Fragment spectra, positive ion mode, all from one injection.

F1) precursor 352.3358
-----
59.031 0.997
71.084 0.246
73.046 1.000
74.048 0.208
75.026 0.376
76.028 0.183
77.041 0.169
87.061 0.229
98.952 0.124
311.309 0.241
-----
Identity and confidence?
Small ions: 71.084 C5H11+. RT = 23.2 min

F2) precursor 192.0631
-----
56.963 0.081
58.063 0.079
65.038 1.000 [C5H5+]
66.048 0.079
79.054 0.152 [C6H7+]
92.048 0.084
93.034 0.084
116.047 0.082
120.043 0.081 [C7H6NO+ loss of C3H4O2]
121.026 0.355
-----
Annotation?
Best ion formula, uncertain: C10H10NO3+. A better scan would help confirm this. RT = 23.3 min

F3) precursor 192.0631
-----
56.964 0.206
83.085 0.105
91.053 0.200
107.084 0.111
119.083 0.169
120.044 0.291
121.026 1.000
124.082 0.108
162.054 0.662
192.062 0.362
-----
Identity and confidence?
Best ion formula, uncertain: C10H10NO3+. A better scan would help confirm this. Much of the strong signal is not assigned to this ion. RT = 23.1 min

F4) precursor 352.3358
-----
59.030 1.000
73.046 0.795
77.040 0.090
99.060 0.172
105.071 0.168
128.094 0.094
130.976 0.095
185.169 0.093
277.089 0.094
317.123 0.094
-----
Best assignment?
Unassigned. RT = 23.2 min

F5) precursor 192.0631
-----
55.053 0.297 [C4H7+]
65.038 1.000 [C5H5+]
79.053 0.150 [C6H7+]
80.058 0.167
95.048 0.079 [C6H7O+ loss of C4H3NO2]
95.084 0.078
102.031 0.126
103.051 0.085
107.046 0.092
145.065 0.078
-----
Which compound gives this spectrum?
Best ion formula, uncertain: C10H10NO3+. A better scan would help confirm this. RT = 23.6 min

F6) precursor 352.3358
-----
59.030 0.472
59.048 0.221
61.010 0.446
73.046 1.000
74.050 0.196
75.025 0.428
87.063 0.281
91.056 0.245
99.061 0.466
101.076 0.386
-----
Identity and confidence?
Small ions: 59.048 C3H7O+. RT = 23.5 min

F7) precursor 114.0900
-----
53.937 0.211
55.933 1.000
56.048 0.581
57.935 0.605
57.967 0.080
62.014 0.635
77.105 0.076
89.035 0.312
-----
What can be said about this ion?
The ion is C6H12NO+. A better scan would help confirm this. Much of the strong signal is not assigned to this ion. RT = 22.9 min

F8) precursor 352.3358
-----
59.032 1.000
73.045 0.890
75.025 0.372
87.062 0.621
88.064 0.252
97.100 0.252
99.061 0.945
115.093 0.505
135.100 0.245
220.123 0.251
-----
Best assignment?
Small ions: 135.100 C6H15O3+, 97.100 C7H13+. RT = 23.3 min

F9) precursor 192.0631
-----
53.039 0.372 [C4H5+]
62.015 0.171
65.038 1.000 [C5H5+]
80.025 0.177 [C5H4O+•]
91.054 0.338 [C7H7+]
102.035 0.172
107.050 0.175
115.053 0.186 [C9H7+ loss of CH3NO3]
121.026 0.505
163.054 0.177
-----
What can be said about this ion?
Best ion formula, uncertain: C10H10NO3+. A better scan would help confirm this. RT = 23.5 min

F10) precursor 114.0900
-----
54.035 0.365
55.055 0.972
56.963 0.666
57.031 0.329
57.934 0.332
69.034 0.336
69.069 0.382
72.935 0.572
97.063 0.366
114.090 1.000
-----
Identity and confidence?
Best ion formula, uncertain: C6H12NO+. RT = 23.2 min

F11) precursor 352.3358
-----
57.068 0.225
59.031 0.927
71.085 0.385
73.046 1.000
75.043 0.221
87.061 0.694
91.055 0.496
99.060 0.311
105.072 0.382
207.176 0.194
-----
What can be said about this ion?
Small ions: 75.043 C3H7O2+, 71.085 C5H11+, 57.068 C4H9+. RT = 23.6 min

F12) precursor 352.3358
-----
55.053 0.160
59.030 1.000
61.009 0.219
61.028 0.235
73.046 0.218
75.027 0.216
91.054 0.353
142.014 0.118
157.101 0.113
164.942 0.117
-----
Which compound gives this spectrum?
Small ions: 91.054 C7H7+, 61.028 C2H5O2+, 55.053 C4H7+. RT = 23.0 min

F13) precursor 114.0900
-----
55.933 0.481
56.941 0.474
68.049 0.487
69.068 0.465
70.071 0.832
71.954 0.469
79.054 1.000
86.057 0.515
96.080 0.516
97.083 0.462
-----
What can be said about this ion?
Likely formula C6H11NO ([M+H]+, ion C6H12NO+). Much of the strong signal is not assigned to this ion. RT = 23.0 min

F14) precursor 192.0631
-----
80.025 0.134 [C5H4O+•]
93.031 0.233
107.046 0.219
120.041 0.128
121.027 1.000 [C7H5O2+ loss of C3H5NO]
122.031 0.400
135.115 0.131
162.053 0.884 [C9H8NO2+ loss of CH2O]
164.106 0.136
192.063 0.194 [C10H10NO3+ precursor]
-----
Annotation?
Likely formula C10H9NO3 ([M+H]+, ion C10H10NO3+). A better scan would help confirm this. RT = 23.0 min

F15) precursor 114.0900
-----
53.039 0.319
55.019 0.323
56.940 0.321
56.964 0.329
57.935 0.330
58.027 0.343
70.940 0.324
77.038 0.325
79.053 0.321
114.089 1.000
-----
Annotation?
The ion is C6H12NO+. A better scan would help confirm this. Much of the strong signal is not assigned to this ion. RT = 23.6 min

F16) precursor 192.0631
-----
53.038 0.445 [C4H5+]
65.038 1.000 [C5H5+]
76.017 0.224
77.037 0.235 [C6H5+]
79.053 0.241 [C6H7+]
102.032 0.385
107.048 0.235 [C7H7O+ loss of C3H3NO2]
121.027 0.653 [C7H5O2+ loss of C3H5NO]
121.046 0.312
123.091 0.233
-----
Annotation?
Best ion formula, uncertain: C10H10NO3+. A better scan would help confirm this. RT = 23.1 min

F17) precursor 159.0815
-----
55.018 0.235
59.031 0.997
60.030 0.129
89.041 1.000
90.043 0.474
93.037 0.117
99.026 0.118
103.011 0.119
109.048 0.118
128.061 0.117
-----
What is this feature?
Small ions: 55.018 C3H3O+. RT = 23.1 min

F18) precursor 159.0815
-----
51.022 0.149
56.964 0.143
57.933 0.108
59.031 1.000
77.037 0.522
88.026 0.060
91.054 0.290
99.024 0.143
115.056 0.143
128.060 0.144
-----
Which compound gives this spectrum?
Small ions: 91.054 C7H7+. RT = 23.3 min

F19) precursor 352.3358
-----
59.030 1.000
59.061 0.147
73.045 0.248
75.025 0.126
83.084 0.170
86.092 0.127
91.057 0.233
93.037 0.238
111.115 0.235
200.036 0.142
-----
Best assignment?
Small ions: 111.115 C8H15+. RT = 22.9 min

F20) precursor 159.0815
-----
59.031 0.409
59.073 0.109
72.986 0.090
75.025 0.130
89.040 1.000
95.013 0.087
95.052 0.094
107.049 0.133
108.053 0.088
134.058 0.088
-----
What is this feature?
Small ions: 107.049 C7H7O+. RT = 23.0 min

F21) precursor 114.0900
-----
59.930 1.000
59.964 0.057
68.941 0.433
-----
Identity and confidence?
The ion is C6H12NO+. A better scan would help confirm this. Much of the strong signal is not assigned to this ion. RT = 23.6 min

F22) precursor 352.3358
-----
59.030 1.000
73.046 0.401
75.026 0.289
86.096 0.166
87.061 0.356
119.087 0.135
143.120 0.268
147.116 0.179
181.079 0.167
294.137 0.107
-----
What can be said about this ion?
Small ions: 147.116 C11H15+, 86.096 C5H12N+. RT = 23.0 min

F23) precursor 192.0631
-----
51.022 0.151 [C4H3+]
58.960 0.152
65.038 1.000 [C5H5+]
71.950 0.165
77.038 0.446 [C6H5+]
79.053 0.148 [C6H7+]
95.049 0.149 [C6H7O+ loss of C4H3NO2]
102.033 0.279 [C7H4N+ loss of C3H6O3]
107.046 0.200
122.027 0.152
-----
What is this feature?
Likely formula C10H9NO3 ([M+H]+, ion C10H10NO3+). A better scan would help confirm this. RT = 23.0 min

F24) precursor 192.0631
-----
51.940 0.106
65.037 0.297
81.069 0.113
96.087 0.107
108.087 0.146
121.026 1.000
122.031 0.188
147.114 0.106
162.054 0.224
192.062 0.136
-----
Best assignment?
Best ion formula, uncertain: C10H10NO3+. A better scan would help confirm this. Much of the strong signal is not assigned to this ion. RT = 23.6 min

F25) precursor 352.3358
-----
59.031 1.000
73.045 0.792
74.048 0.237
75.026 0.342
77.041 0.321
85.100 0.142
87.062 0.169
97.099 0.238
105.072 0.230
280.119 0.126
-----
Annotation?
Small ions: 97.099 C7H13+, 85.100 C6H13+. RT = 23.5 min

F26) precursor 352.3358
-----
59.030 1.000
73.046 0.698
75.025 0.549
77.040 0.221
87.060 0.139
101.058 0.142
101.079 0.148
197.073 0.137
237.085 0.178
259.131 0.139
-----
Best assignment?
Not annotated. RT = 23.4 min

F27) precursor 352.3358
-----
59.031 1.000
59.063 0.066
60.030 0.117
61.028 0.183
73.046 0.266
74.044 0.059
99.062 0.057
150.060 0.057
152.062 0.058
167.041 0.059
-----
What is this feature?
Small ions: 61.028 C2H5O2+. RT = 23.3 min

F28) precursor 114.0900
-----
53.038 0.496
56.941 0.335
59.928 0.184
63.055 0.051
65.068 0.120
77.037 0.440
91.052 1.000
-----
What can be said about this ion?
The ion is C6H12NO+. A better scan would help confirm this. Much of the strong signal is not assigned to this ion. RT = 23.0 min

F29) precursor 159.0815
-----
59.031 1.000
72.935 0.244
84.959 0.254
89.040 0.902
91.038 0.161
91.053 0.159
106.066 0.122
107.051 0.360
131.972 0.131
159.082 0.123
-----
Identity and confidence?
Unknown. RT = 23.4 min

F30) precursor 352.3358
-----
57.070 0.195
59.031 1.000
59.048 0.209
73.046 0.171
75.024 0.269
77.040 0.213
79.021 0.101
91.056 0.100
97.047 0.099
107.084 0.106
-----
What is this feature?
Small ions: 59.048 C3H7O+, 57.070 C4H9+. RT = 23.0 min

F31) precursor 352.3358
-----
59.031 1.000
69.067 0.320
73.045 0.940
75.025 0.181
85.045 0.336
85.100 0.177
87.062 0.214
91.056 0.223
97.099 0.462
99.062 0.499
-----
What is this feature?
Small ions: 85.100 C6H13+. RT = 23.1 min

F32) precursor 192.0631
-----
79.054 0.127 [C6H7+]
92.050 0.122 [C6H6N+]
120.043 0.322 [C7H6NO+ loss of C3H4O2]
121.027 1.000 [C7H5O2+ loss of C3H5NO]
121.102 0.070
133.062 0.084
137.097 0.067
162.053 0.334 [C9H8NO2+ loss of CH2O]
178.059 0.066
192.063 0.088 [C10H10NO3+ precursor]
-----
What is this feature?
Best ion formula, uncertain: C10H10NO3+. RT = 23.3 min

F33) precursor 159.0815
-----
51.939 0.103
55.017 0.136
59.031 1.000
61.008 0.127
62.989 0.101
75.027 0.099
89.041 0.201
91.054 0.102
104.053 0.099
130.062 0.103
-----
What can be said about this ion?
Small ions: 91.054 C7H7+, 55.017 C3H3O+. RT = 23.2 min

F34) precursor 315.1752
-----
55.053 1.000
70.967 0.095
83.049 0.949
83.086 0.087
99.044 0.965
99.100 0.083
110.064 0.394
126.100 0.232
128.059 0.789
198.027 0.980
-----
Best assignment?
Small ions: 99.044 C5H7O2+, 55.053 C4H7+. RT = 23.4 min

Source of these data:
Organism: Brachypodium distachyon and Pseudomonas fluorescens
Instrument: 6520 Quadrupole Time-of-Flight LC/MS
Preparation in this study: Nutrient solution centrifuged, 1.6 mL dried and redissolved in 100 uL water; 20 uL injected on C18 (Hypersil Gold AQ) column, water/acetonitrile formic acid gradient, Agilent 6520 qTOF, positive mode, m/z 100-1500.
Material: plant growth solution
Strain: Bd21 and SBW25
Data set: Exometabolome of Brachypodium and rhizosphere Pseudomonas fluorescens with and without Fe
